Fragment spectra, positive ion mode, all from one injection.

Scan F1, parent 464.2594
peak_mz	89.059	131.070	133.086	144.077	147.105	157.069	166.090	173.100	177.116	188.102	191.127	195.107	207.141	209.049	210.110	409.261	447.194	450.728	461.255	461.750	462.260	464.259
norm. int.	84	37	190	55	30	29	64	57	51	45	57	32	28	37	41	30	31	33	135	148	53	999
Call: Best ion formula, uncertain: C23H39NNaO7+. This ion alone may not settle the call. tR 206 s.

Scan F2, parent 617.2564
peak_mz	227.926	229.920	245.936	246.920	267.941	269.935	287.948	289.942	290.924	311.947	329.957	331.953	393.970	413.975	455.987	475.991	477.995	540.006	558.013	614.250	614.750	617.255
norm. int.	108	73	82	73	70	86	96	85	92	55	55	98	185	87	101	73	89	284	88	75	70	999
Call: Best ion formula, uncertain: C30H42NaO12+. This scan alone may not settle the call. tR 207 s.

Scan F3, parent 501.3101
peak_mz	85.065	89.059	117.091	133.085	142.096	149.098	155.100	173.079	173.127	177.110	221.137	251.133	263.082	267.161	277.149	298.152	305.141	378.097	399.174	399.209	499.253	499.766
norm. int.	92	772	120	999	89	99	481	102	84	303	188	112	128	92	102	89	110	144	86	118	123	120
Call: By mass alone: 117.091 C6H13O2+, 89.059 C4H9O2+. Often a marker: 89.059 (polyethylene glycol unit); isomers are possible. No confident formula. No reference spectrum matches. tR 206 s.

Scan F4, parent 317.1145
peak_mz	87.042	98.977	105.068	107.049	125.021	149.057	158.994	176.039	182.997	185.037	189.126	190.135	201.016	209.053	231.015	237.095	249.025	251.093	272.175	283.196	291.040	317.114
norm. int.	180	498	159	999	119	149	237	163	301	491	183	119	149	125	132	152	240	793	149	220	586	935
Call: The ion is C19H18NaO3+. This ion alone may not settle the call. Some main peaks are unassigned, so the spectrum may be mixed. tR 208 s.

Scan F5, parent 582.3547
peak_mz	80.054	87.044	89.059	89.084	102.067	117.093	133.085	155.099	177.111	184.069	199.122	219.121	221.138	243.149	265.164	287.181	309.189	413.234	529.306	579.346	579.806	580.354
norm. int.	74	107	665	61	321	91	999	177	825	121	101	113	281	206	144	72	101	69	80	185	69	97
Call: By mass alone: 89.059 C4H9O2+, 87.044 C4H7O2+. Often a marker: 89.059 (polyethylene glycol unit); isomers are possible. No confident formula. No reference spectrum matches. tR 206 s.

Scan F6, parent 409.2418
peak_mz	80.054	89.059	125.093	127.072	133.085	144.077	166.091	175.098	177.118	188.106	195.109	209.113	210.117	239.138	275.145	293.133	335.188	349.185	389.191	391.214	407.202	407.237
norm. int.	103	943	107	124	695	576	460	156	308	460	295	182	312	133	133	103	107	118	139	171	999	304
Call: Best ion formula, uncertain: C19H37O9+. This scan alone may not settle the call. tR 201 s.

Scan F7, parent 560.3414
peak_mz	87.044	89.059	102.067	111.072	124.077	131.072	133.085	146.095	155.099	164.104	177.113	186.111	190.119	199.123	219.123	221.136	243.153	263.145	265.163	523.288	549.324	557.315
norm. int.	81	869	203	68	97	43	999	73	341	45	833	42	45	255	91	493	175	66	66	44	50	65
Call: Best ion formula, uncertain: C28H50NO10+. This scan alone may not settle the call. tR 204 s.

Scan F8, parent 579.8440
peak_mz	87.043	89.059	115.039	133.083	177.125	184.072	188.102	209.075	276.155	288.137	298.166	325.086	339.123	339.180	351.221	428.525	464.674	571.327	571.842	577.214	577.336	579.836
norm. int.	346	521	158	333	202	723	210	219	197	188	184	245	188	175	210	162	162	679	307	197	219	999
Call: By mass alone: 115.039 C5H7O3+, 89.059 C4H9O2+. Often a marker: 89.059 (polyethylene glycol unit); isomers are possible. No confident formula. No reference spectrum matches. tR 205 s.

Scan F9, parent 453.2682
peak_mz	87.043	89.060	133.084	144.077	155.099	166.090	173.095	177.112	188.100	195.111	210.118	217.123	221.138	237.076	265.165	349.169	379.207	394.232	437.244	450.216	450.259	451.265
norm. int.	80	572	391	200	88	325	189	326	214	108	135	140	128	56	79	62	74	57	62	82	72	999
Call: Best ion formula, uncertain: C21H41O10+. This scan alone may not settle the call. tR 205 s.

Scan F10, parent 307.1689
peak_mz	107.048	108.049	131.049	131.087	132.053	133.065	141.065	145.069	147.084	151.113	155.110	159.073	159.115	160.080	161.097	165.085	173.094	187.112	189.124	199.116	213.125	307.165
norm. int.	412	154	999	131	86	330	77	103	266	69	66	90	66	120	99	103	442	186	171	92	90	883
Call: No confident formula. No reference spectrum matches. tR 207 s.

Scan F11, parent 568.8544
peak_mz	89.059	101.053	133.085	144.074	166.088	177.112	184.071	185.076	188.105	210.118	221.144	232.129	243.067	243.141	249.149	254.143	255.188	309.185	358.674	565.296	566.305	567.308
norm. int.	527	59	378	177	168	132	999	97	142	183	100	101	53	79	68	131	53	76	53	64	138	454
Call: By mass alone: 133.085 C6H13O3+, 89.059 C4H9O2+. Often a marker: 133.085 (polyethylene glycol unit), 89.059 (polyethylene glycol unit); isomers are possible. No confident formula. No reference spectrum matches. tR 205 s.

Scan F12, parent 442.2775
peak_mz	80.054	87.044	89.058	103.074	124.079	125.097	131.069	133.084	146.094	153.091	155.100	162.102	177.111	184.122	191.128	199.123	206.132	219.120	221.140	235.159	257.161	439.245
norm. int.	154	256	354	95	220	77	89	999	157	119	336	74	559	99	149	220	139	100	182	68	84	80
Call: Best ion formula, uncertain: C23H40NO7+. This scan alone may not settle the call. tR 206 s.

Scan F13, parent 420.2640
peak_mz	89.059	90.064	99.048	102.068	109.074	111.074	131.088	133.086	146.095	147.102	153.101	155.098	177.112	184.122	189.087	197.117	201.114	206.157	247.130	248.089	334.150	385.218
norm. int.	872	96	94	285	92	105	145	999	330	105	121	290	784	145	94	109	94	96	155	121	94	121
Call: By mass alone: 147.102 C7H15O3+, 89.059 C4H9O2+. Often a marker: 89.059 (polyethylene glycol unit); isomers are possible. No confident formula. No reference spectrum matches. tR 203 s.

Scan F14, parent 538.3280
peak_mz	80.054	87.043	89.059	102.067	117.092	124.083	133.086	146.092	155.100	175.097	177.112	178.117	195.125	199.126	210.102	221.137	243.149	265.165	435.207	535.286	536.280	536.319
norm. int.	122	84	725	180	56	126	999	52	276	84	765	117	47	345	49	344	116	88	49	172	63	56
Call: By mass alone: 133.086 C6H13O3+, 89.059 C4H9O2+, 87.043 C4H7O2+. Often a marker: 133.086 (polyethylene glycol unit), 89.059 (polyethylene glycol unit); isomers are possible. No confident formula. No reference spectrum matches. tR 202 s.

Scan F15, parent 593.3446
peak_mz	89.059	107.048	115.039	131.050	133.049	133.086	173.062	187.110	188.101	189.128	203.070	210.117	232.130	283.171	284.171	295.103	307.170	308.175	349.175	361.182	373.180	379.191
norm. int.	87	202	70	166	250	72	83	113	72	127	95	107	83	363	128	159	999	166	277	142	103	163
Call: By mass alone: 133.086 C6H13O3+, 115.039 C5H7O3+, 89.059 C4H9O2+. No confident formula. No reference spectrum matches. tR 207 s.
